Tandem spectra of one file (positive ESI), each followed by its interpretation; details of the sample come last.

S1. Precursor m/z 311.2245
(79.056 6) (C6H7+)
(81.072 5) (C6H9+)
(93.070 6) (C7H9+)
(95.049 7) (C6H7O+)
(95.086 8) (C7H11+)
(97.068 6)
(99.045 8) (C5H7O2+)
(105.034 44) (C7H5O+)
(107.086 9) (C8H11+)
(109.067 10)
(109.100 6) (C8H13+)
(119.088 9)
(121.066 6) (C8H9O+)
(121.103 7)
(125.059 11) (C7H9O2+)
(125.096 6) (C8H13O+)
(131.085 5) (C10H11+)
(133.104 8)
(135.082 6) (C9H11O+)
(135.119 5) (C10H15+)
(137.097 5) (C9H13O+)
(139.113 10) (C9H15O+)
(145.102 5) (C11H13+)
(147.118 8) (C11H15+)
(149.061 100) (C9H9O2+)
(149.098 5)
(151.114 13)
(159.118 13) (C12H15+)
(161.098 5) (C11H13O+)
(191.108 6)
(215.027 9)
(223.219 12)
(235.085 6)
(275.204 10)
(293.217 7)
(309.259 18)
Tentative composition C18H31O4+. RT = 297 s

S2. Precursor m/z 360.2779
(69.069 4)
(83.088 6)
(85.029 80) (C4H5O2+)
(97.103 6) (C7H13+)
(103.039 4) (C4H7O3+)
(105.034 74) (C7H5O+)
(106.036 6)
(107.085 8) (C8H11+)
(109.104 8)
(111.081 5) (C7H11O+)
(121.062 4)
(121.100 6) (C9H13+)
(123.083 6)
(125.099 7)
(133.100 7) (C10H13+)
(135.117 5) (C10H15+)
(137.100 7)
(144.103 14) (C7H14NO2+)
(145.051 19) (C6H9O4+)
(149.059 5) (C9H9O2+)
(153.091 9) (C9H13O2+)
(155.106 5) (C9H15O2+)
(163.077 100) (C10H11O2+)
(164.081 14)
(181.160 6) (C12H21O+)
(209.120 5)
(247.081 6)
(283.194 11)
(360.277 65) (precursor)
Ion C19H38NO5+, likely [M+H]+ of C19H37NO5; structure open. RT = 297 s

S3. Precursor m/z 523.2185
(93.070 9) (C7H9+)
(99.046 7)
(107.084 12)
(117.070 18) (C9H9+)
(121.066 7) (C8H9O+)
(125.096 11) (C8H13O+)
(127.113 7) (C8H15O+)
(131.085 8) (C10H11+)
(137.096 7) (C9H13O+)
(143.086 8) (C11H11+)
(149.097 8) (C10H13O+)
(151.114 7)
(153.093 14) (C9H13O2+)
(155.087 7) (C12H11+)
(159.118 7) (C12H15+)
(161.098 7)
(163.112 6) (C11H15O+)
(165.090 6)
(201.128 19) (C14H17O+)
(217.120 6) (C12H18NaO2+)
(223.112 9) (C16H15O+)
(263.083 13)
(283.131 15) (C16H20NaO3+)
(284.133 9)
(307.151 9) (C15H24NaO5+)
(343.154 20) (C18H24NaO5+)
(344.159 7)
(403.178 44) (C22H27O7+)
(404.175 10)
(463.196 62) (C22H32NaO9+)
(464.199 17)
(465.202 7)
(520.302 24)
(521.313 71)
(521.349 83)
(523.219 100) (precursor)
Ion C24H36NaO11+, likely [M+Na]+ of C24H36O11; structure open. RT = 302 s

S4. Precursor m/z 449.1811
(93.070 3) (C7H9+)
(97.102 7) (C7H13+)
(107.086 3) (C8H11+)
(121.101 7) (C9H13+)
(125.097 12) (C8H13O+)
(131.087 2) (C10H11+)
(137.100 2)
(139.113 11) (C9H15O+)
(145.103 3)
(149.098 4) (C10H13O+)
(151.114 2)
(153.093 2) (C9H13O2+)
(165.095 2)
(167.107 2) (C10H15O2+)
(171.104 4)
(185.119 4) (C10H17O3+)
(189.113 10) (C9H17O4+)
(191.108 2) (C12H15O2+)
(193.122 4) (C12H17O2+)
(203.130 13) (C10H19O4+)
(227.130 13) (C12H19O4+)
(233.081 3)
(241.147 15)
(245.139 15) (C12H21O5+)
(246.143 2)
(259.157 12)
(260.161 2)
(333.098 23) (C15H18NaO7+)
(334.099 4)
(351.221 3)
(411.237 4)
(429.251 4)
(446.291 2)
(447.242 8)
(447.275 9)
(449.182 100) (precursor)
Tentative composition C21H30NaO9+. A better scan would help confirm this. RT = 303 s

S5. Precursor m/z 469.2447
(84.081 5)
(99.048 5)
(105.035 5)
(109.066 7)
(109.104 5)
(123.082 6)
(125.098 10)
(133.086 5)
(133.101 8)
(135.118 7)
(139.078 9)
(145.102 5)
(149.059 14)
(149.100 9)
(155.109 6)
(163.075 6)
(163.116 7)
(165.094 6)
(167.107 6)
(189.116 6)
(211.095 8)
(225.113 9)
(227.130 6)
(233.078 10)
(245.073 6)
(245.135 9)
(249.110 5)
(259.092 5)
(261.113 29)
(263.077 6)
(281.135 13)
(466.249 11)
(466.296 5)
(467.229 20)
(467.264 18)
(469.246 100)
Fragments with one fitting formula: 145.102 C11H13+, 135.118 C10H15+, 123.082 C8H11O+, 109.066 C7H9O+, 84.081 C5H10N+. RT = 304 s

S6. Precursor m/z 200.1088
(80.049 5) (C5H6N+)
(81.034 4)
(105.044 2)
(106.065 18) (C7H8N+)
(107.074 19)
(108.045 17) (C6H6NO+)
(109.053 100)
(110.056 9)
(155.088 2)
(165.068 2)
(167.074 2)
(185.083 8)
(200.109 33) (precursor)
Tentatively 3-(4-methylanilino)phenol, Cc1ccc(Nc2cccc(O)c2)cc1 or a related isomer (C13H13NO, [M+H]+). RT = 305 s

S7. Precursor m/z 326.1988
(67.054 7) (C5H7+)
(70.066 29) (C4H8N+)
(79.055 8) (C6H7+)
(81.071 15) (C6H9+)
(91.054 9) (C7H7+)
(95.086 16) (C7H11+)
(97.064 6) (C6H9O+)
(99.081 6) (C6H11O+)
(105.034 5) (C7H5O+)
(105.071 12) (C8H9+)
(107.087 9) (C8H11+)
(109.065 12) (C7H9O+)
(109.101 7) (C8H13+)
(114.055 34) (C5H8NO2+)
(116.072 100) (C5H10NO2+)
(117.073 9)
(119.086 13) (C9H11+)
(121.101 8) (C9H13+)
(123.083 9)
(133.101 36) (C10H13+)
(137.062 13)
(137.098 5) (C9H13O+)
(145.102 5) (C11H13+)
(147.117 41) (C11H15+)
(151.074 8)
(151.111 7) (C10H15O+)
(161.097 6) (C11H13O+)
(163.112 6) (C11H15O+)
(165.128 25) (C11H17O+)
(175.116 10)
(193.124 49) (C12H17O2+)
(194.127 5)
(215.025 8)
(280.190 9) (C16H26NO3+)
(308.188 48) (C17H26NO4+)
(309.193 7)
Composition C17H28NO5+; not identified further. A better scan would help confirm this. RT = 307 s

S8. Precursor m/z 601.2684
(227.126 2)
(243.114 3)
(245.142 2)
(255.113 3)
(261.111 6)
(269.134 2)
(271.147 2)
(285.125 11) (C16H17N2O3+)
(299.142 100)
(300.146 26)
(301.122 2)
(301.150 4)
(303.138 7) (C21H19O2+)
(365.137 15)
(366.142 6)
(407.063 2)
(599.315 2)
(599.345 3)
Ion C33H37N4O7+, likely [M+H]+ of C33H36N4O7; structure open. Class: Tetrapyrroles and derivatives. RT = 307 s.
Ranked candidates for C33H36N4O7 [M+H]+: C=CC1=C(C)C(=Cc2[nH]c(Cc3[nH]c(C=C4NC(=O)C(C)=C4C=C)c(C)c3CCC(=O)O)c(CCC(=O)O)c2C)[NH+]([O-])C1=O 0.10; C=CC1=C(C)C(=Cc2[nH]c(Cc3[nH]c(C=C4NC(=O)C(C)=C4C4CO4)c(C)c3CCC(=O)O)c(CCC(=O)O)c2C)NC1=O (in silico) 0.07; C=CC1=C(C)C(=O)NC1=Cc1[nH]c(Cc2[nH]c(C=C3NC(=O)C(C4CO4)=C3C)c(C)c2CCC(=O)O)c(CCC(=O)O)c1C (in silico) 0.03; other 0.80

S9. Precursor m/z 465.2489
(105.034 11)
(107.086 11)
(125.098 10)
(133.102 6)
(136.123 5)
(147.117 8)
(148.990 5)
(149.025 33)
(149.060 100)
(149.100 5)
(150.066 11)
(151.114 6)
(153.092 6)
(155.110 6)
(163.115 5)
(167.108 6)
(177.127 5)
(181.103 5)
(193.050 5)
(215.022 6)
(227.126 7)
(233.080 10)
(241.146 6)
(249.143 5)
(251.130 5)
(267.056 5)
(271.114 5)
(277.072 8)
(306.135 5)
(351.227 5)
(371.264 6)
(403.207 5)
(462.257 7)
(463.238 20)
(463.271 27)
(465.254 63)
Fragments with one fitting formula: 147.117 C11H15+, 133.102 C10H13+. RT = 310 s

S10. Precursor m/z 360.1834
(81.072 5)
(95.049 6) (C6H7O+)
(95.086 13) (C7H11+)
(97.102 7) (C7H13+)
(105.034 84) (C7H5O+)
(105.071 5) (C8H9+)
(106.039 6)
(107.085 9) (C8H11+)
(109.102 8) (C8H13+)
(121.103 7) (C9H13+)
(123.082 8) (C8H11O+)
(131.086 5) (C10H11+)
(133.103 12)
(135.079 5) (C9H11O+)
(143.107 5) (C8H15O2+)
(145.102 5) (C11H13+)
(147.119 8)
(149.015 9)
(149.061 13) (C9H9O2+)
(150.059 8)
(151.111 5) (C10H15O+)
(153.091 6) (C9H13O2+)
(155.110 14)
(159.119 5)
(163.077 100) (C10H11O2+)
(164.082 10)
(189.109 5)
(215.022 6)
(285.105 5)
(294.171 8) (C16H24NO4+)
(303.117 8)
Tentative composition C20H26NO5+. Another ion of the same compound would help confirm this. RT = 312 s

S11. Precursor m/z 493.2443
(93.074 3)
(95.086 4) (C7H11+)
(97.099 3)
(107.085 3)
(109.102 4) (C8H13+)
(113.058 3) (C4H10NaO2+)
(123.080 6)
(125.098 8)
(133.099 4)
(135.082 4) (C9H11O+)
(139.113 3) (C9H15O+)
(141.094 3)
(145.106 3)
(147.116 3)
(149.060 6) (C9H9O2+)
(149.096 3) (C10H13O+)
(153.093 4)
(155.108 3) (C9H15O2+)
(159.117 3) (C12H15+)
(163.111 7) (C9H16NaO+)
(165.130 3)
(189.117 8)
(191.103 3) (C10H16NaO2+)
(227.132 5)
(249.112 45)
(250.116 5)
(261.111 5)
(267.123 5)
(293.216 3)
(305.139 23)
(306.140 4)
(333.164 3)
(490.277 3)
(491.267 16)
(491.297 15)
(493.244 100) (precursor)
Tentative composition C24H38NaO9+. A better scan would help confirm this. RT = 314 s

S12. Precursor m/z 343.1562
(85.029 10) (C4H5O2+)
(91.057 2)
(93.070 4) (C7H9+)
(95.050 3)
(95.085 3)
(98.978 3)
(105.034 100) (C7H5O+)
(106.037 6)
(119.085 3)
(121.030 3)
(121.102 4) (C9H13+)
(123.083 3)
(131.052 3)
(133.101 5) (C10H13+)
(135.046 3)
(135.080 4) (C9H11O+)
(135.116 3)
(137.098 2)
(145.101 4)
(147.118 4)
(149.060 10) (C9H9O2+)
(151.074 3)
(163.077 81) (C10H11O2+)
(163.113 2)
(164.082 9)
(165.092 2)
(175.072 2)
(179.108 3)
(193.123 3)
(209.059 5) (C14H9O2+)
(215.027 3)
(240.232 5)
Tentatively Di(propylene glycol) dibenzoate, CC(COCC(C)OC(=O)c1ccccc1)OC(=O)c1ccccc1 (C20H22O5, [M+H]+). RT = 315 s.
Ranked candidates for C20H22O5 [M+H]+: Di(propylene glycol) dibenzoate, CC(COCC(C)OC(=O)c1ccccc1)OC(=O)c1ccccc1 0.58; 2-(2-benzoyloxypropoxy)propyl benzoate, CC(COC(=O)c1ccccc1)OCC(C)OC(=O)c1ccccc1 0.11; 3-(3-benzoyloxypropoxy)propyl benzoate, O=C(OCCCOCCCOC(=O)c1ccccc1)c1ccccc1 0.10; 2-(1-benzoyloxypropan-2-yloxy)propyl benzoate, CC(COC(=O)c1ccccc1)OC(C)COC(=O)c1ccccc1 0.09; other 0.12

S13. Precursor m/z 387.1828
(81.071 5) (C6H9+)
(85.029 24) (C4H5O2+)
(91.056 4)
(93.070 11) (C7H9+)
(105.070 100) (C8H9+)
(106.075 7)
(111.043 4) (C6H7O2+)
(121.065 15) (C8H9O+)
(121.102 5) (C9H13+)
(125.097 7) (C8H13O+)
(137.098 4) (C9H13O+)
(139.112 6) (C9H15O+)
(144.105 6)
(145.102 3)
(149.094 4)
(155.111 4)
(163.114 5) (C11H15O+)
(167.111 4)
(189.043 3)
(197.011 4)
(215.023 4)
(245.072 6)
(261.043 4)
(263.083 7)
(285.063 4)
(384.280 4)
(385.182 4)
Ion C22H27O6+, likely [M+H]+ of C22H26O6; structure open. RT = 316 s.
Ranked candidates for C22H26O6 [M+H]+: Cc1ccc(C2OC3COC(c4ccc(C)cc4)OC3C(C(O)CO)O2)cc1 0.48; Cc1ccccc1C1OC2COC(c3ccccc3C)OC2C(C(O)CO)O1 0.04; Cc1ccc(COC2OC3COC(c4ccc(C)cc4)OC3C(O)C2O)cc1 0.04; Cc1ccc(C2OCC(C(O)C(O)C3COC(c4ccc(C)cc4)O3)O2)cc1 0.04; Cc1ccc(C2OCC(C3OC(c4ccc(C)cc4)OC3C(O)CO)O2)cc1 0.03; other 0.37

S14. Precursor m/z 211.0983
(77.038 7) (C6H5+ phenyl)
(84.960 5)
(95.048 10) (C6H7O+)
(105.034 100) (C7H5O+ benzoyl)
(106.039 8)
(149.061 40) (C9H9O2+ (*CCOC(=O)c1ccccc1))
(150.062 4)
(175.029 4)
(205.077 5)
[M+H]+ of C11H14O4, probably 2-(2-Hydroxyethoxy)ethyl benzoate, O=C(OCCOCCO)c1ccccc1. Class: Benzene and substituted derivatives. RT = 317 s.
Ranked candidates for C11H14O4 [M+H]+: 2-(2-Hydroxyethoxy)ethyl benzoate, O=C(OCCOCCO)c1ccccc1 0.74; other 0.26

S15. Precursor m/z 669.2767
(95.050 4) (C6H7O+)
(105.073 3)
(143.087 5) (C11H11+)
(157.105 4)
(165.095 3)
(169.102 11) (C13H13+)
(170.104 4)
(209.132 3)
(227.106 3)
(227.144 19) (C16H19O+)
(228.148 5)
(287.167 7) (C18H23O3+)
(309.157 6) (C13H25O8+)
(337.111 5)
(338.115 4)
(347.187 3) (C20H27O5+)
(351.181 3)
(353.110 3)
(353.199 4) (C19H29O6+)
(355.201 3)
(369.166 4) (C20H26NaO5+)
(370.173 4)
(387.168 3) (C18H27O9+)
(409.162 15)
(410.165 4)
(429.195 10) (C17H33O12+)
(479.108 3) (C18H23O15+)
(489.213 16) (C24H34NaO9+)
(490.217 8)
(549.233 29)
(550.237 8)
(609.255 71)
(610.258 19)
(611.257 3)
(667.353 8)
(669.276 100) (precursor)
Tentative composition C30H46NaO15+. RT = 318 s

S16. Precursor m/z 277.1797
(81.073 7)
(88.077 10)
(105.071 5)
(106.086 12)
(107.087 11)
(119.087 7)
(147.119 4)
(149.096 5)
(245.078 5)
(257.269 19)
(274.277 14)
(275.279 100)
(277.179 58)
Composition C15H26NaO3+; not identified further. Much of the strong signal is not assigned to this ion. RT = 319 s

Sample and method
Sample origin: Homo sapiens
Acquired on: maXis
Preparation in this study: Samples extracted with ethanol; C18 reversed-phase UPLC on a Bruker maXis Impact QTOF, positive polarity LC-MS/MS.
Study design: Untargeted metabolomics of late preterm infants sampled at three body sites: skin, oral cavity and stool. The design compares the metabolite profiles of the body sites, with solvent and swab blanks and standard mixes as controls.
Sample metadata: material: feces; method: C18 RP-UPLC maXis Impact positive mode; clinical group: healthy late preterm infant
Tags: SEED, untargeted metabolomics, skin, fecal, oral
